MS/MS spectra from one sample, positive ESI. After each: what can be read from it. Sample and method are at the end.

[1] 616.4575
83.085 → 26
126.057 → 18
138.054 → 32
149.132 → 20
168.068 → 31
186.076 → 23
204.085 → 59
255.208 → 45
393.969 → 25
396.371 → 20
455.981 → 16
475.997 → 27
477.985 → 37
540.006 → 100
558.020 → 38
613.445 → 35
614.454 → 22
Fragments with one fitting formula: 149.132 C11H17+, 83.085 C6H11+. tR 562 s.

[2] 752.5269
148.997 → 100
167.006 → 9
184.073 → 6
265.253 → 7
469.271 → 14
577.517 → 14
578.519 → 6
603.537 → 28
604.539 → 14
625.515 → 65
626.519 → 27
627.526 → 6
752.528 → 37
Ion formula probably C41H77NaO8P+. The selected precursor is its M+1 isotope peak. Confidence 0.67. tR 576 s.

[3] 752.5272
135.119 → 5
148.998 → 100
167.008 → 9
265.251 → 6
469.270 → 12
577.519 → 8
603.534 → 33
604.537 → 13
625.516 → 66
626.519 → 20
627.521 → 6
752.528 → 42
Ion formula probably C41H77NaO8P+. The selected precursor is its M+1 isotope peak. Confidence 0.72. tR 578 s.

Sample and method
Source given for the study: food metagenome
MS platform: maXis
Preparation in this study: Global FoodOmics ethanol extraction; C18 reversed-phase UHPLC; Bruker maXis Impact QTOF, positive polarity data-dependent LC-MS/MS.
Extract: ethanol
Method: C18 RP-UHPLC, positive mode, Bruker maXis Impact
Setting: food
Material: long grain brown rice
Food type: Rice_raw_brown
Data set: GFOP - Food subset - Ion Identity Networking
